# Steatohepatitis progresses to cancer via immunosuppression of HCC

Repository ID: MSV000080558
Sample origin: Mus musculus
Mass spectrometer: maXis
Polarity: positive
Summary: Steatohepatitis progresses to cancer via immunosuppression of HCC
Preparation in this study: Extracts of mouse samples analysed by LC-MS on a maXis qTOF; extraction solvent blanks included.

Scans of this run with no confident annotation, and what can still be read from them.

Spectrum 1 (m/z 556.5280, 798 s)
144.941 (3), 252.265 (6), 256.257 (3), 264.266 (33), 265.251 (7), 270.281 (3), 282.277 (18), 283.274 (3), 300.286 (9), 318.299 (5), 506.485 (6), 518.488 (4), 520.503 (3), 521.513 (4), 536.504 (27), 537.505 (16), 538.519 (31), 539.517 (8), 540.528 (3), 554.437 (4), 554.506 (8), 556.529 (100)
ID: Tentatively the lipid Cer 34:0;O3 (C34H69NO4, [M+H]+). Confidence 0.69.
Fragment ions: 264.266: C18H34N+; 265.251: C18H33O+; 282.277: C18H36NO+; 300.286: C18H38NO2+; 318.299: C18H40NO3+; 520.503: C34H66NO2+; 538.519: C34H68NO3+; 556.529: C34H70NO4+ precursor

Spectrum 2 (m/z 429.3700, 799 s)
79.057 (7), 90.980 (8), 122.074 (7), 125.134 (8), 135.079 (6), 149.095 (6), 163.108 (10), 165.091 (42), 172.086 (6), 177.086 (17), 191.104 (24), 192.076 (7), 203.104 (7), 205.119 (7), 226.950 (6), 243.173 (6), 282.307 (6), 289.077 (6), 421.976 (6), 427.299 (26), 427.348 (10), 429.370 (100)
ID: Ion formula probably C29H49O2+.

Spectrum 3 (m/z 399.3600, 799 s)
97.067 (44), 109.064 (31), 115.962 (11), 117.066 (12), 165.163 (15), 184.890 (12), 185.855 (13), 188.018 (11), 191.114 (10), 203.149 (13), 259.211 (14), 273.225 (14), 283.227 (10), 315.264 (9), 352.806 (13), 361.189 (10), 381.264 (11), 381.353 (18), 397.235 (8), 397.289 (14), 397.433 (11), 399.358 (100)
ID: Ion formula probably C28H47O+.

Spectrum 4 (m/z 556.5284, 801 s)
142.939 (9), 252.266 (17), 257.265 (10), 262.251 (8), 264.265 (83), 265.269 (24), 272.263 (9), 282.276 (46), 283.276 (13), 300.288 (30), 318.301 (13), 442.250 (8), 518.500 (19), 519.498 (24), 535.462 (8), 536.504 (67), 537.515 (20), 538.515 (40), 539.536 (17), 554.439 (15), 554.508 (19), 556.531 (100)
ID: Likely the lipid Cer 34:0;O3 (C34H69NO4, [M+H]+). Confidence 0.79.
Fragment ions: 252.266: C17H34N+; 262.251: C18H32N+; 264.265: C18H34N+; 282.276: C18H36NO+; 300.288: C18H38NO2+; 318.301: C18H40NO3+; 538.515: C34H68NO3+; 556.531: C34H70NO4+ precursor

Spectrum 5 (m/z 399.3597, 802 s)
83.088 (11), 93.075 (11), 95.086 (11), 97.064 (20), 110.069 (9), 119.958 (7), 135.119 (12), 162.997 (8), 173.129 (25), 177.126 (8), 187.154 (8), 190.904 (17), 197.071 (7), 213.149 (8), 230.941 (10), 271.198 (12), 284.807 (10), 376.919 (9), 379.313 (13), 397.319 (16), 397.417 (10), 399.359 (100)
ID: Ion formula C28H47O+; adduct and structure open. This scan alone may not settle the call.

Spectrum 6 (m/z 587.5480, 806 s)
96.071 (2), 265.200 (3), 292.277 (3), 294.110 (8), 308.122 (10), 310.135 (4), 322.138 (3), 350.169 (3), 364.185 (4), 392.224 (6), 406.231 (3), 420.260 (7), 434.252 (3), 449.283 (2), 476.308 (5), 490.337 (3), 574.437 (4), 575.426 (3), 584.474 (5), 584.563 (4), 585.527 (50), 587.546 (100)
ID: Ion formula C36H72N2NaO2+; adduct and structure open. This ion alone may not settle the call.

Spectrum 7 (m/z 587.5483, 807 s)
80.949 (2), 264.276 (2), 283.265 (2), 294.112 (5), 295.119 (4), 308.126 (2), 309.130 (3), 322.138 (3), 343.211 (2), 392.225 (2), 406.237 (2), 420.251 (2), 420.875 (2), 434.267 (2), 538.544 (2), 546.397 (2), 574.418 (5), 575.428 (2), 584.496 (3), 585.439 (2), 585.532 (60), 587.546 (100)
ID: Ion formula C36H72N2NaO2+; adduct and structure open. This ion alone may not settle the call.

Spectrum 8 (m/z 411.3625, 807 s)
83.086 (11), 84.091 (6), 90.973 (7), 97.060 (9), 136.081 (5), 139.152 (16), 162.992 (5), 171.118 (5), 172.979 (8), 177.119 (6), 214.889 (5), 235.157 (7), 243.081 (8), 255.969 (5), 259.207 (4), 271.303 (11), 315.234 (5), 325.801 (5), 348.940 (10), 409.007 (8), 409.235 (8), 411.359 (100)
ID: Ion formula probably C29H47O+. This scan alone may not settle the call.

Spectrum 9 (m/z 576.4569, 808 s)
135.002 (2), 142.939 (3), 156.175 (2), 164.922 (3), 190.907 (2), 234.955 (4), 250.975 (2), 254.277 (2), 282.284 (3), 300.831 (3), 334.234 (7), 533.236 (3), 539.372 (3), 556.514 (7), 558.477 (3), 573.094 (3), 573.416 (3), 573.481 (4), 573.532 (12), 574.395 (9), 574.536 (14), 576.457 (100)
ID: Ion formula probably C33H63NNaO5+. This ion alone may not settle the call.

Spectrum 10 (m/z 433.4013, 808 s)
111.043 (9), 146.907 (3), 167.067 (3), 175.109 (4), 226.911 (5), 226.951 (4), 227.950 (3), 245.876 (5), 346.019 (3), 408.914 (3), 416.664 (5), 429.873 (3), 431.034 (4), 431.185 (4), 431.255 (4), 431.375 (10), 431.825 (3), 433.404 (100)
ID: Ion formula C29H53O2+; adduct and structure open. This scan alone may not settle the call.

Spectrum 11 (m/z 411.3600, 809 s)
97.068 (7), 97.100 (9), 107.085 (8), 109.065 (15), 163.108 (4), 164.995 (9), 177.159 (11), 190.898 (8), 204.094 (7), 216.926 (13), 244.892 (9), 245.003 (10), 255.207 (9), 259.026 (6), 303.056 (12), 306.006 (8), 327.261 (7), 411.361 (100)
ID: Ion formula probably C29H47O+. This scan alone may not settle the call.

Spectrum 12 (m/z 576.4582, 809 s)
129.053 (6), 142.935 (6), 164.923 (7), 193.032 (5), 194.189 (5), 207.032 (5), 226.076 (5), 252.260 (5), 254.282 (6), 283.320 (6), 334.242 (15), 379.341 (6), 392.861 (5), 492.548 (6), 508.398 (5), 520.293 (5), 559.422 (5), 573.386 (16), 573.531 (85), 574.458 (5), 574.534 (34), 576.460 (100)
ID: Ion formula C33H63NNaO5+; adduct and structure open. This ion alone may not settle the call. Much of the strong signal is not assigned to this ion.

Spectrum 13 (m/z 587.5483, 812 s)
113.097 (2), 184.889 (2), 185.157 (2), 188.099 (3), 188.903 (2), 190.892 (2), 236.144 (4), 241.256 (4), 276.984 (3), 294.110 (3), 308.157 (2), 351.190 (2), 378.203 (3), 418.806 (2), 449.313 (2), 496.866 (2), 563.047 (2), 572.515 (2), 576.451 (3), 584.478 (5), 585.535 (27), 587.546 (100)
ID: Ion formula C36H72N2NaO2+; adduct and structure open. This ion alone may not settle the call.

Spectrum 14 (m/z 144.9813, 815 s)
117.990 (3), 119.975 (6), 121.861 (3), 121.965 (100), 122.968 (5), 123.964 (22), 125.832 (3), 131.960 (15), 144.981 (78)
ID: Reads as inorganic or metal-containing ion. Confidence 0.80.

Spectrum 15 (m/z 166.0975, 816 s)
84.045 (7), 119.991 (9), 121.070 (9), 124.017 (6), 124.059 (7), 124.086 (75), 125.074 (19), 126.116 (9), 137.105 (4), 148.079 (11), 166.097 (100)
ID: Ion C8H12N3O+, likely [M+H]+ of C8H11N3O; structure open. This scan alone may not settle the call. Confidence 0.86.
Possible structures for C8H11N3O [M+H]+ (probability): CC(=O)Nc1cnc(C)nc1C (in silico): 0.06; N-(2,5-dimethylpyrimidin-4-yl)acetamide, CC(=O)Nc1nc(C)ncc1C (in silico): 0.05; N-(4,6-dimethylpyrimidin-2-yl)acetamide, CC(=O)Nc1nc(C)cc(C)n1: 0.05; 1-(4,6-dimethyl-1,3,5-triazin-2-yl)propan-2-one, CC(=O)Cc1nc(C)nc(C)n1: 0.05; something else: 0.79
Fragment ions: 84.045: C4H6NO+; 124.086: C6H10N3+; 166.097: C8H12N3O+ precursor

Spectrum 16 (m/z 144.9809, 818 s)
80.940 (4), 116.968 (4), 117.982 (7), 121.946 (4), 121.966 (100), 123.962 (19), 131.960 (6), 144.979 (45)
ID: Reads as inorganic or metal-containing ion. Confidence 0.80.

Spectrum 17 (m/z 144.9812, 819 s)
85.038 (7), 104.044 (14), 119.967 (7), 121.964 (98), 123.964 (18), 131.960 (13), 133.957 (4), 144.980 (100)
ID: Ion formula C2H7ClO3P+; adduct and structure open. This scan alone may not settle the call. Much of the strong signal is not assigned to this ion.

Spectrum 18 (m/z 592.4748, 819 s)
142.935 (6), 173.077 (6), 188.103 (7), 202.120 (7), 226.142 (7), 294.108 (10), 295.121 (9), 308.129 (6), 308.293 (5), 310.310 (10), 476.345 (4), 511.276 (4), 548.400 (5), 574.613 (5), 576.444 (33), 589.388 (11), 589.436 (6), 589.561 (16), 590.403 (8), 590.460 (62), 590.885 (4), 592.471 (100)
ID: Candidate ion formulas, none certain: C32H66NO8+, score 0.20.

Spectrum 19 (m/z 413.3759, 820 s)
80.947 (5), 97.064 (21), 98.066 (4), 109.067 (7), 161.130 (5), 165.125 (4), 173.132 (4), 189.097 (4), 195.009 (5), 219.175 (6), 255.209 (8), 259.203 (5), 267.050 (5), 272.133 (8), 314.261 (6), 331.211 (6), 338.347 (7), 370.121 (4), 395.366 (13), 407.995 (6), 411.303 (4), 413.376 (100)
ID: Ion formula probably C29H49O+.

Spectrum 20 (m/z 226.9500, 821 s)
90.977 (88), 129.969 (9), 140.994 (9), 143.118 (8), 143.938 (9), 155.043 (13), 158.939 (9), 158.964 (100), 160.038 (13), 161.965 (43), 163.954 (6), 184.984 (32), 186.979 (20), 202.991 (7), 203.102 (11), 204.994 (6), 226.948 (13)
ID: Reads as inorganic or metal-containing ion. Confidence 0.80.

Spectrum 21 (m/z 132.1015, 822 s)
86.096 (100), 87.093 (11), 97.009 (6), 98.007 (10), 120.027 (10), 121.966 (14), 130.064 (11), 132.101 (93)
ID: Ion C6H14NO2+, likely [M+H]+ of C6H13NO2; structure open. This scan alone may not settle the call. Confidence 0.83.
Possible structures for C6H13NO2 [M+H]+ (probability): Isoleucine, CCC(C)C(N)C(=O)O: 0.27; Leucine, CC(C)CC(N)C(=O)O: 0.04; something else: 0.69
Fragment ions: 86.096: C5H12N+; 132.101: C6H14NO2+ precursor

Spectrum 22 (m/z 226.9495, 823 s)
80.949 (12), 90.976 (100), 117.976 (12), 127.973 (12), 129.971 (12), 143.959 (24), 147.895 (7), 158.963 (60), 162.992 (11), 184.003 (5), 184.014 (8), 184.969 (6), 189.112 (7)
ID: Likely salt cluster ion: C3HO4F3Na3+. Confidence 0.97.
